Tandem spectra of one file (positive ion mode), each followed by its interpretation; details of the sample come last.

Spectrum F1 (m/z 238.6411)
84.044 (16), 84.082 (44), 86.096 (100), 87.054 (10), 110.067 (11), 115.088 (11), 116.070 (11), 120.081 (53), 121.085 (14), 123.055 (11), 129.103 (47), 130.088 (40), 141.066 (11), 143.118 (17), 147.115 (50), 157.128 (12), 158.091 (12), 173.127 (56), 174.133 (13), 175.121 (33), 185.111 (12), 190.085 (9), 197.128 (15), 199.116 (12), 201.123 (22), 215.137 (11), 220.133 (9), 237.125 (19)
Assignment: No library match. No confident formula. RT 1.6 min.

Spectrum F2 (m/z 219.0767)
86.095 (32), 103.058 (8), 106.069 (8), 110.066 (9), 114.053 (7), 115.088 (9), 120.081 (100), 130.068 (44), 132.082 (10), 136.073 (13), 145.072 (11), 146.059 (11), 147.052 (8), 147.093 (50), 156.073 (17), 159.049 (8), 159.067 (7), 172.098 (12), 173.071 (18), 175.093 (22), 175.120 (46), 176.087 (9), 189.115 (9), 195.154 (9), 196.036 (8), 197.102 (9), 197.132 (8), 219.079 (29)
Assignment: Ion formula probably C11H11N2O3+. RT 2.0 min.

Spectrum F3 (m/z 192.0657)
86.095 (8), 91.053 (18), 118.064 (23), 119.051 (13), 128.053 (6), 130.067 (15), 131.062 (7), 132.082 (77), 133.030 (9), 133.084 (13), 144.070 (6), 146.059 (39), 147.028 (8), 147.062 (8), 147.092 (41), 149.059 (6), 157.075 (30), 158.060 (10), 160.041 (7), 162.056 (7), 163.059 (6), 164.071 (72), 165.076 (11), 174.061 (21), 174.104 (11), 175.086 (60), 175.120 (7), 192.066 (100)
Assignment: Ion formula probably C10H10NO3+. A better scan would help confirm this. RT 1.9 min.

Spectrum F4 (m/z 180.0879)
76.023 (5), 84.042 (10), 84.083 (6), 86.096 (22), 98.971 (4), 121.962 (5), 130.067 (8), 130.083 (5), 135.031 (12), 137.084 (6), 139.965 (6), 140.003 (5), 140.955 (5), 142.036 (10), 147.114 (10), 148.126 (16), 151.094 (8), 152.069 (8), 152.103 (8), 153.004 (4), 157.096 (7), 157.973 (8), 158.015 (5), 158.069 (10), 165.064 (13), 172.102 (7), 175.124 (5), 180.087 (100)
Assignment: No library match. No confident formula. Neutral losses: C2H7N to 135.031. Fragments with one fitting formula: 86.096 C5H12N+. Often a marker: 86.096 (leucine or isoleucine immonium); isomers are possible. RT 1.3 min.

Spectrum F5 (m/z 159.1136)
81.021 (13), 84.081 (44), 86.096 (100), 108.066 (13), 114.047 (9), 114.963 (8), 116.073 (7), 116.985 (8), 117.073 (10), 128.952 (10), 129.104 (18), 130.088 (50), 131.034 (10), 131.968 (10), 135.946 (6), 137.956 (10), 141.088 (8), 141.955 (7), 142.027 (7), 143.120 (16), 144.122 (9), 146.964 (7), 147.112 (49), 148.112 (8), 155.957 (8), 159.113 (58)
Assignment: Ion formula probably C7H15N2O2+. Possibly formed in the source. RT 1.5 min.

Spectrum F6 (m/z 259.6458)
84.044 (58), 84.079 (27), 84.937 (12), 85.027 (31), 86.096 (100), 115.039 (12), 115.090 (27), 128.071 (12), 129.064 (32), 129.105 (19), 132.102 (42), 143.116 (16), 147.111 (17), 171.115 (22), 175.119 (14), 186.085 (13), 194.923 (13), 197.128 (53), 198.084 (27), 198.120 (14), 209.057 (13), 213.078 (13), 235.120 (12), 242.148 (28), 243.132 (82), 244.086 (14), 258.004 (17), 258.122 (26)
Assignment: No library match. No confident formula. RT 1.3 min.

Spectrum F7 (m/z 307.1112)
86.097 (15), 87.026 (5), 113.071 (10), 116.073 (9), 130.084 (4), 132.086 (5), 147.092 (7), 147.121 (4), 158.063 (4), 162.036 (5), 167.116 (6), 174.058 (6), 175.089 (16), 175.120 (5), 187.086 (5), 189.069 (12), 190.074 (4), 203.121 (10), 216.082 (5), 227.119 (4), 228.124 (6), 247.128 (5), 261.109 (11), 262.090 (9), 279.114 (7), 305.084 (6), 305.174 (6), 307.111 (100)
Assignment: The ion is C15H19N2O3S+. A better scan would help confirm this. RT 1.9 min.

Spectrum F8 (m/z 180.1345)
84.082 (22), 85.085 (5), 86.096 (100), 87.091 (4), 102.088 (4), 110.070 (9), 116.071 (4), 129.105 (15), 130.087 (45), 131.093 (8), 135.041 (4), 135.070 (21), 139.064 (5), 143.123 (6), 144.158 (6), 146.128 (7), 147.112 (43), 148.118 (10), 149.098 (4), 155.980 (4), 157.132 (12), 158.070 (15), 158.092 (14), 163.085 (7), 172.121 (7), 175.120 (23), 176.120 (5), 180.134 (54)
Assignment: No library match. No confident formula. Fragments with one fitting formula: 147.112 C6H15N2O2+, 86.096 C5H12N+. Often a marker: 86.096 (leucine or isoleucine immonium); isomers are possible. RT 1.6 min.

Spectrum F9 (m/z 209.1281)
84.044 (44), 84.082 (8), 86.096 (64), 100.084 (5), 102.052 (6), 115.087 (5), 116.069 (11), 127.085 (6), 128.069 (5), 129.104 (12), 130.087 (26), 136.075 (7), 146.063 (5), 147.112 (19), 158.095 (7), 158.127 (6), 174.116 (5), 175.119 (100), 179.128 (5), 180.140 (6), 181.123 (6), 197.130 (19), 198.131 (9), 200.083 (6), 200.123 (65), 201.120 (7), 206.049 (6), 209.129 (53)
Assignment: Ion formula probably C11H17N2O2+. The call may need more than this one scan. RT 1.5 min.

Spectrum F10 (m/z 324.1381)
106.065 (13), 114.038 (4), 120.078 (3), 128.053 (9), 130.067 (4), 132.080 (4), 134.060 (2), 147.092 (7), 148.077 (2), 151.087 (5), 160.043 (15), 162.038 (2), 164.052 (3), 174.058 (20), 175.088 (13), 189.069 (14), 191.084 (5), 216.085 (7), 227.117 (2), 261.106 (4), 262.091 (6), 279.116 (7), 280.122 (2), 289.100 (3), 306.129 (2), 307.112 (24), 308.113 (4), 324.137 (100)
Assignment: Main product ions: 307.112 C15H19N2O3S+, 174.058 C7H12NO2S+, 160.043 C6H10NO2S+. [M+H]+ of C15H21N3O3S; best candidate, uncertain: CC1(C)SC(CNC(=O)C(N)c2ccccc2)NC1C(=O)O. Class: Carboxylic acids and derivatives. RT 1.9 min.
Chance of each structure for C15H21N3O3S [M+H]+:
  0.70 CC1(C)SC(CNC(=O)C(N)c2ccccc2)NC1C(=O)O
  0.30 none of these

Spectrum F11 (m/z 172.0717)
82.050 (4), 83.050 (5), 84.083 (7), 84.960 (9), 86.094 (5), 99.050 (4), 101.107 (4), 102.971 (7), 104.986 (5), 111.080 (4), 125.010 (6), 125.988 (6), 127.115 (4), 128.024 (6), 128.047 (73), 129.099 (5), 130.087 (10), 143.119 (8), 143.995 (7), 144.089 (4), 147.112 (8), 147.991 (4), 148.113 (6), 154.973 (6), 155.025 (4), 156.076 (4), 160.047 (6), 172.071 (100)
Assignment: Ion formula probably C6H10N3O3+. RT 1.3 min.

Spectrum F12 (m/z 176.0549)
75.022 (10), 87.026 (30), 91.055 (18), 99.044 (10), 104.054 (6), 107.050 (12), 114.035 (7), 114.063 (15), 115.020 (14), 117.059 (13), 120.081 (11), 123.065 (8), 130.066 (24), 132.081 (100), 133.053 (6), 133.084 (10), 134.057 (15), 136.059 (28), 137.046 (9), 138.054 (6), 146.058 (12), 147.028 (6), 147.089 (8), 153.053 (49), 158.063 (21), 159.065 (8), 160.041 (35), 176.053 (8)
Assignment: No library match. No confident formula. Fragments with one fitting formula: 137.046 C5H5N4O+, 123.065 C4H11O4+. RT 1.9 min.

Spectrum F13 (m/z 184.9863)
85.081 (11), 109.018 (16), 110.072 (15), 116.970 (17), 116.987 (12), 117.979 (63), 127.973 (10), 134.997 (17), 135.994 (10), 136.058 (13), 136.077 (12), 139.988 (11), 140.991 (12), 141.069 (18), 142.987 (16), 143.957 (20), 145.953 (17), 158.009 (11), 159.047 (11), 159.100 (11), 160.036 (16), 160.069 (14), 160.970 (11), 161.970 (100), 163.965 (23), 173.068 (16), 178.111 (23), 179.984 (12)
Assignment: Reads as inorganic or metal-containing ion. A better scan would help confirm this. RT 1.3 min.

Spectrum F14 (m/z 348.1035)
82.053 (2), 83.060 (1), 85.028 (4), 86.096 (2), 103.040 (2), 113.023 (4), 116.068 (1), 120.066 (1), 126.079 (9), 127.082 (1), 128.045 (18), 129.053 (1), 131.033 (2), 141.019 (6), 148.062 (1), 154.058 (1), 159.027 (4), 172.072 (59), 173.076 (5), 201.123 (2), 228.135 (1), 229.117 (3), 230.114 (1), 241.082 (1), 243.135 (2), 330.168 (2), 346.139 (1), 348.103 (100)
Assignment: Fragments: 172.072 C6H10N3O3+, 128.045 C4H6N3O2+. [M+H]+ of C12H17N3O9; probably Cc1ncc([N+](=O)[O-])n1CCOC1OC(C(=O)O)C(O)C(O)C1O or a near isomer. RT 1.4 min.
Chance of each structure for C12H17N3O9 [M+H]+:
  0.75 Cc1ncc([N+](=O)[O-])n1CCOC1OC(C(=O)O)C(O)C(O)C1O
  0.25 none of these

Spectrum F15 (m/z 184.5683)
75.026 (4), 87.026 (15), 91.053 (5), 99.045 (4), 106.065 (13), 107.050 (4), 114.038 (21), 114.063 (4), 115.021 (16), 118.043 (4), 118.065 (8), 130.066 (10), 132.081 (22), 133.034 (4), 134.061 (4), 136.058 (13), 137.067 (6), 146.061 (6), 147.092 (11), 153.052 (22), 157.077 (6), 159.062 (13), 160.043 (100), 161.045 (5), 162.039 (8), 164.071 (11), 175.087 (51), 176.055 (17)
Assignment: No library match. No confident formula. RT 1.8 min.

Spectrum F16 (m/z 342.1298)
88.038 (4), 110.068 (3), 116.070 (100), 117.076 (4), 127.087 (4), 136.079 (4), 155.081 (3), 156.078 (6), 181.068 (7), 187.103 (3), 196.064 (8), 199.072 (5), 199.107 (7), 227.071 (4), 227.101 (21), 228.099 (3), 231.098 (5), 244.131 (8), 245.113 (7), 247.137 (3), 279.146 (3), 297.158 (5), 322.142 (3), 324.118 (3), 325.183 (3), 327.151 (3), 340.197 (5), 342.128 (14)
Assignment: Ion formula probably C14H20N3O7+. RT 1.5 min.
Chance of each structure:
  0.09 Glu-Asp-Pro, NC(CCC(=O)O)C(=O)NC(CC(=O)O)C(=O)N1CCCC1C(=O)O as [M+H-H2O]+
  0.03 O=C(O)CC(NC(=O)C1CCC(=O)N1)C(=O)N1CCCC1C(=O)O as [M+H]+ (in silico)
  0.88 none of these

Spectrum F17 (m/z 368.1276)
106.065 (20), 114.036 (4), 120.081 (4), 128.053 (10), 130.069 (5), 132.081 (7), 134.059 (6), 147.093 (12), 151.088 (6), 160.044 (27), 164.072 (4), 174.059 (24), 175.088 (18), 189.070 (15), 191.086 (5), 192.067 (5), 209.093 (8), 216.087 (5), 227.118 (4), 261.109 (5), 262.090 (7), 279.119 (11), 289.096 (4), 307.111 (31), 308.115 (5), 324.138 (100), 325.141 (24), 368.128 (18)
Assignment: Tentatively CC1(C)SC(C(NC(=O)C(N)c2ccccc2)C(=O)O)NC1C(=O)O or a related isomer (C16H21N3O5S, [M+H]+). RT 1.8 min.
Chance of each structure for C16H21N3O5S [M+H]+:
  0.51 CC1(C)SC(C(NC(=O)C(N)c2ccccc2)C(=O)O)NC1C(=O)O
  0.49 none of these

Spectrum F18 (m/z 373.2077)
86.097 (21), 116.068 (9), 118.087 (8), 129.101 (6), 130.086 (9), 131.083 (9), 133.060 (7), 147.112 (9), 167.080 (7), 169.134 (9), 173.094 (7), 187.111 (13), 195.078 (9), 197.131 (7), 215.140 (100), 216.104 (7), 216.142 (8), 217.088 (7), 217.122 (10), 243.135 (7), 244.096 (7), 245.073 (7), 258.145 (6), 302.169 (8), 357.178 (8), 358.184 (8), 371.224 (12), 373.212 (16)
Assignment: Ion formula probably C16H29N4O6+. RT 1.7 min.

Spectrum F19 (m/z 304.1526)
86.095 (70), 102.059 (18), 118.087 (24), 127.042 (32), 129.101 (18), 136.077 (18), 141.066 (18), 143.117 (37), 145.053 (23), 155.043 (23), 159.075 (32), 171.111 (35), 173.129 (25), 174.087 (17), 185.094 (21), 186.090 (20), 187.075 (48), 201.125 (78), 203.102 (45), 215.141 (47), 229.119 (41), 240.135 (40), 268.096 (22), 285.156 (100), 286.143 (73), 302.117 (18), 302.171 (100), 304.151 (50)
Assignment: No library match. No confident formula. Neutral losses: H2O to 286.143. Fragments with one fitting formula: 141.066 C6H9N2O2+, 118.087 C5H12NO2+. RT 1.5 min.

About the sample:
Sample origin: Mus musculus
MS platform: maXis
Preparation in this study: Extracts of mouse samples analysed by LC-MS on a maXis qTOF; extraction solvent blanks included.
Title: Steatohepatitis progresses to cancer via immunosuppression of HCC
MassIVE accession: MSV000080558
